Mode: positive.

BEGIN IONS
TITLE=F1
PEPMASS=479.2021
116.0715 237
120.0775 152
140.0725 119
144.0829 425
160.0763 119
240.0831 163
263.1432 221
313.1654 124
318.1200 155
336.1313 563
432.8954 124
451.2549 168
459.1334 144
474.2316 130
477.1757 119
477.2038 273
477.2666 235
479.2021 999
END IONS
Fragments with one fitting formula: 116.0715 C5H10NO2+. No confident formula. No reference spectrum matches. Eluted at 3.0 min.

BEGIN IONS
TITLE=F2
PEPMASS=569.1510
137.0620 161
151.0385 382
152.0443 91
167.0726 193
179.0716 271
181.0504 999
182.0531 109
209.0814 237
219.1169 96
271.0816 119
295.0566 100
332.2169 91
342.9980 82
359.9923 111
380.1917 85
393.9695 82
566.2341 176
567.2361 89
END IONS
Tentative composition C25H29O15+. Eluted at 3.0 min.
Peaks: 151.0385 = C8H7O3+; 179.0716 = C10H11O3+; 181.0504 = C9H9O4+; 209.0814 = C11H13O4+; 219.1169 = C17H15+; 271.0816 = C12H15O7+

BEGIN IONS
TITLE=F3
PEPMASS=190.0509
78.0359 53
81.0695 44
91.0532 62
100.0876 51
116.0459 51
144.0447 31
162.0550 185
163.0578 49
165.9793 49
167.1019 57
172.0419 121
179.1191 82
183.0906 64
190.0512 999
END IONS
The ion is C10H8NO3+. A better scan would help confirm this. Eluted at 3.0 min.

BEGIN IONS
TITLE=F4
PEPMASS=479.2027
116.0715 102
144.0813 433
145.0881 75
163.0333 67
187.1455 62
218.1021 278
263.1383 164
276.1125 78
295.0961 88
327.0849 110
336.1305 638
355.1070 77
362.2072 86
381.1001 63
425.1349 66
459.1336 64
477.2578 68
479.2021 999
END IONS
Fragments with one fitting formula: 144.0813 C10H10N+, 116.0715 C5H10NO2+. No confident formula. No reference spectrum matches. Eluted at 3.0 min.

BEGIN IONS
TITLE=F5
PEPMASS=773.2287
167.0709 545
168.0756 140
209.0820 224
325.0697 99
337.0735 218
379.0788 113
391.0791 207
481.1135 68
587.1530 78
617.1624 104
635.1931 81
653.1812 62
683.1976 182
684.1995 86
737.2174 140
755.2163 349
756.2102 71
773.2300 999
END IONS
Tentative composition C37H41O18+. Eluted at 3.0 min.
Peaks: 167.0709 = C9H11O3+; 209.0820 = C11H13O4+; 325.0697 = C18H13O6+; 337.0735 = C19H13O6+; 391.0791 = C22H15O7+; 481.1135 = C25H21O10+; 683.1976 = C34H35O15+; 755.2163 = C37H39O17+; 773.2300 = C37H41O18+ (precursor)
Candidates for C37H40O18 [M+H]+, with the chance of each: COc1cc(CCC(=O)OC2C(c3c(O)c(C4OC(CO)C(O)C(O)C4O)c(O)c4c(=O)cc(-c5ccc(O)cc5)oc34)OC(CO)C(O)C2O)ccc1O 10%; none of these 90%

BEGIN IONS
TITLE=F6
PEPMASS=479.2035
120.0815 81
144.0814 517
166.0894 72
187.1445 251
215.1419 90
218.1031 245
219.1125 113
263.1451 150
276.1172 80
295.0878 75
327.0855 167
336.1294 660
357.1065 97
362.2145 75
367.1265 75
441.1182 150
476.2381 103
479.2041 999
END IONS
Fragments with one fitting formula: 144.0814 C10H10N+, 120.0815 C8H10N+. No confident formula. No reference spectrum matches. Eluted at 3.0 min.

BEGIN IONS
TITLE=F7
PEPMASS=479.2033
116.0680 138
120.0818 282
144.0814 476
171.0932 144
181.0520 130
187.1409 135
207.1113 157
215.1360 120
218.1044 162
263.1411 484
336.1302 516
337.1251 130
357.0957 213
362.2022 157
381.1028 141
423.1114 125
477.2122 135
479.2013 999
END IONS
Fragments with one fitting formula: 144.0814 C10H10N+, 120.0818 C8H10N+. Commonly read as 120.0818 (phenylalanine immonium), though other structures fit. No confident formula. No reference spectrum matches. Eluted at 3.1 min.

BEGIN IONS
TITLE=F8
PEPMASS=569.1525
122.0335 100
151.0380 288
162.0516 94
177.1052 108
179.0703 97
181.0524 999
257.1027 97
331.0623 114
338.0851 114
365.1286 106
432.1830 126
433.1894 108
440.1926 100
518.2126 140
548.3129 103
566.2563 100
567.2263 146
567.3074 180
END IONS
Tentative composition C25H29O15+. A better scan would help confirm this. Some main peaks are unassigned, so the spectrum may be mixed. Eluted at 3.1 min.

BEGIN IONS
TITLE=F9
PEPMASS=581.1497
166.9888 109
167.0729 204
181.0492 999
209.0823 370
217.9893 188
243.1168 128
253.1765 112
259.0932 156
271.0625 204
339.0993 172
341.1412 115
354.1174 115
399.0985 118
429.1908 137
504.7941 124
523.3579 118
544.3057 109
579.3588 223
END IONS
Tentative composition C26H29O15+. Eluted at 3.1 min.
Peaks: 181.0492 = C9H9O4+; 209.0823 = C11H13O4+; 243.1168 = C19H15+; 271.0625 = C15H11O5+; 341.1412 = C20H21O5+

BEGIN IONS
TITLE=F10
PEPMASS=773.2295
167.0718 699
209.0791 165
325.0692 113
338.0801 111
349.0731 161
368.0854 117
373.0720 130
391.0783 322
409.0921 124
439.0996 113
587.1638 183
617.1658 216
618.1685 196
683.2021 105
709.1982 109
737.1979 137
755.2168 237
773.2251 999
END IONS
Tentative composition C37H41O18+. Eluted at 3.1 min.
Peaks: 167.0718 = C9H11O3+; 325.0692 = C18H13O6+; 338.0801 = C19H14O6+•; 349.0731 = C20H13O6+; 373.0720 = C22H13O6+; 409.0921 = C22H17O8+; 587.1638 = C25H31O16+; 683.2021 = C34H35O15+; 709.1982 = C32H37O18+; 755.2168 = C37H39O17+; 773.2251 = C37H41O18+ (precursor)

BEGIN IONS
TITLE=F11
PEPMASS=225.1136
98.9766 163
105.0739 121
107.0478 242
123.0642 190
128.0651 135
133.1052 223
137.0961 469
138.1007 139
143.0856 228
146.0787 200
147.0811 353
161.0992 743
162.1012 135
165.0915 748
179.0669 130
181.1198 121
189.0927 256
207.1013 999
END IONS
Tentative composition C12H17O4+. Eluted at 3.1 min.
Peaks: 137.0961 = C9H13O+; 143.0856 = C11H11+; 147.0811 = C10H11O+; 165.0915 = C10H13O2+; 189.0927 = C12H13O2+; 207.1013 = C12H15O3+

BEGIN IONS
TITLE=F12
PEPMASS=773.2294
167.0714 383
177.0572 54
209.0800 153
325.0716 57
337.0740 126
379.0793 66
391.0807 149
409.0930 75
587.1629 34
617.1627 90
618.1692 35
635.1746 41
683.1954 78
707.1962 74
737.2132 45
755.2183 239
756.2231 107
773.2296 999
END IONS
C37H41O18+; most likely C37H40O18 as [M+H]+. No structure assigned. Eluted at 3.1 min.
Peaks: 167.0714 = C9H11O3+; 209.0800 = C11H13O4+; 325.0716 = C18H13O6+; 379.0793 = C21H15O7+; 391.0807 = C22H15O7+; 409.0930 = C22H17O8+; 587.1629 = C25H31O16+; 635.1746 = C33H31O13+; 683.1954 = C34H35O15+; 707.1962 = C36H35O15+; 737.2132 = C37H37O16+; 755.2183 = C37H39O17+; 773.2296 = C37H41O18+ (precursor)

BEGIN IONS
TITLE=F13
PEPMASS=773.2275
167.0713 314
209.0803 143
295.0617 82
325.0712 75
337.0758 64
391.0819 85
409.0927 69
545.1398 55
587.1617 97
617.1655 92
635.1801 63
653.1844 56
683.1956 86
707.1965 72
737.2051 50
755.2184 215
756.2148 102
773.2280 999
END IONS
Tentative composition C37H41O18+. A better scan would help confirm this. Eluted at 3.1 min.
Peaks: 167.0713 = C9H11O3+; 209.0803 = C11H13O4+; 295.0617 = C17H11O5+; 325.0712 = C18H13O6+; 337.0758 = C12H17O11+; 391.0819 = C22H15O7+; 409.0927 = C22H17O8+; 545.1398 = C19H29O18+; 587.1617 = C25H31O16+; 653.1844 = C33H33O14+; 683.1956 = C34H35O15+; 707.1965 = C36H35O15+; 737.2051 = C37H37O16+; 755.2184 = C37H39O17+; 773.2280 = C37H41O18+ (precursor)

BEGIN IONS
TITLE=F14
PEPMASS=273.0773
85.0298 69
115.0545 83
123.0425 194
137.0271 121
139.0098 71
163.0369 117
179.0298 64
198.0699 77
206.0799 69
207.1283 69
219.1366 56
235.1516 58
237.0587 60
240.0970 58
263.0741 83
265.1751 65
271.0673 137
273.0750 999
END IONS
The ion is C15H13O5+. A better scan would help confirm this. Eluted at 3.1 min.

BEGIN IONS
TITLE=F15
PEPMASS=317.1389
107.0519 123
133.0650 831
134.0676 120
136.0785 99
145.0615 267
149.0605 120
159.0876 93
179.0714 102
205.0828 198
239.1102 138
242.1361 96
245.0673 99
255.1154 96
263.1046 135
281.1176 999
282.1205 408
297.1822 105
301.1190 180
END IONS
C18H21O5+; most likely C18H20O5 as [M+H]+. No structure assigned. Eluted at 3.2 min.
Peaks: 133.0650 = C9H9O+; 149.0605 = C9H9O2+; 179.0714 = C10H11O3+; 281.1176 = C18H17O3+

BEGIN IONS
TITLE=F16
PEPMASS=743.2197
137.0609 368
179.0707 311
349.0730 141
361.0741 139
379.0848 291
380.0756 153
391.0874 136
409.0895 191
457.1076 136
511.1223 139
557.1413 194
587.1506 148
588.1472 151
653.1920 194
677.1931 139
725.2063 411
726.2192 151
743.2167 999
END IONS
Precursor loses H2O to 725.2063. Fragments with one fitting formula: 137.0609 C8H9O2+. Candidate ion formulas, none certain: C37H35N4O13+, score 0.20. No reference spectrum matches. Eluted at 3.2 min.

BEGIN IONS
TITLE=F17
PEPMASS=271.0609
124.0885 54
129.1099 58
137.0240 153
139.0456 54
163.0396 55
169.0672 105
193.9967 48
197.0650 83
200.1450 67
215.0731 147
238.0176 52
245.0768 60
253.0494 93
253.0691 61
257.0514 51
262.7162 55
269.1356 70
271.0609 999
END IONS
The ion is C15H11O5+. Eluted at 3.2 min.

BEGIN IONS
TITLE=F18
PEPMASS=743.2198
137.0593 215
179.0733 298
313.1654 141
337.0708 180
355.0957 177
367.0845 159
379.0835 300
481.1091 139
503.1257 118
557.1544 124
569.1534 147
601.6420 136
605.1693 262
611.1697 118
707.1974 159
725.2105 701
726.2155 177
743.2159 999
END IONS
Precursor loses H2O to 725.2105, 2 H2O to 707.1974. Candidate ion formulas, none certain: C37H35N4O13+, score 0.17. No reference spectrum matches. Eluted at 3.2 min.

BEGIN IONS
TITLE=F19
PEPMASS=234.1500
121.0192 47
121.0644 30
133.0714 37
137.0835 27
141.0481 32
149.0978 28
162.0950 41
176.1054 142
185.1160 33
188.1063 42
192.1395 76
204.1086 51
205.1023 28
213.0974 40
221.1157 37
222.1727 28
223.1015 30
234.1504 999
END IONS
Tentative composition C14H20NO2+. Eluted at 3.2 min.

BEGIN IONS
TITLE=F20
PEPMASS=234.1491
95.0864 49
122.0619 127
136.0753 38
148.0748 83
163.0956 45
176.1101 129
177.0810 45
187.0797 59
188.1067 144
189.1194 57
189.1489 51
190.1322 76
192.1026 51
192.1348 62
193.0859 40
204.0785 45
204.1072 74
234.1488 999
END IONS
The ion is C14H20NO2+. Eluted at 3.3 min.

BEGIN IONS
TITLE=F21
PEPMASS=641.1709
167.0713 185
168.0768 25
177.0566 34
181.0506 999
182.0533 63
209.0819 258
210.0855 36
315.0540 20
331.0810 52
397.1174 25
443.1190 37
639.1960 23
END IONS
Tentative composition C28H33O17+. Eluted at 3.3 min.
Peaks: 167.0713 = C9H11O3+; 181.0506 = C9H9O4+; 209.0819 = C11H13O4+; 331.0810 = C17H15O7+

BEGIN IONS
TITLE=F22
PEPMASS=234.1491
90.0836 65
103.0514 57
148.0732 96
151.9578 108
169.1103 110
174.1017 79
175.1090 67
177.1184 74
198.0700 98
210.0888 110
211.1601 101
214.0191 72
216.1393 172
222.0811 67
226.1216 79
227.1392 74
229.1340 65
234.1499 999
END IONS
Tentative composition C14H20NO2+. Eluted at 3.3 min.

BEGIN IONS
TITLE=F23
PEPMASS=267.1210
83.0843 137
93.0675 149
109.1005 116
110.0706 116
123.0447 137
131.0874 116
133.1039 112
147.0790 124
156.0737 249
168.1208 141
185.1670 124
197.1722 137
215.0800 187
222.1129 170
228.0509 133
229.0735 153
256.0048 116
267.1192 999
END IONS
No confident formula. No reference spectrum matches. Eluted at 3.3 min.

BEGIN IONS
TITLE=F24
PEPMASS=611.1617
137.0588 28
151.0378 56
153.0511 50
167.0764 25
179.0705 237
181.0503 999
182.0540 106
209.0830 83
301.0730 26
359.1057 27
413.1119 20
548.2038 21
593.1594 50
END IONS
Tentative composition C27H31O16+. A better scan would help confirm this. Eluted at 3.3 min.
Peaks: 179.0705 = C10H11O3+; 181.0503 = C9H9O4+

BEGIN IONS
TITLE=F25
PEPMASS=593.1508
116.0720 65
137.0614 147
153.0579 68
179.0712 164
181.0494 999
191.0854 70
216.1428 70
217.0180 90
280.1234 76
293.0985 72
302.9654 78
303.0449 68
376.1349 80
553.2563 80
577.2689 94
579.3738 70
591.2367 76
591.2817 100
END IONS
Tentative composition C27H29O15+. Eluted at 3.4 min.
Peaks: 179.0712 = C10H11O3+; 181.0494 = C9H9O4+; 191.0854 = C15H11+; 217.0180 = C4H9O10+; 293.0985 = C22H13O+

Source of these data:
Sample origin: Mus musculus
Mass spectrometer: maXis
Preparation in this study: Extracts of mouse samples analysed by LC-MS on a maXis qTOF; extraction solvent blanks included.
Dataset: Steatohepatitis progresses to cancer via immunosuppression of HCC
Keywords: HCC, NAFLD, NASH
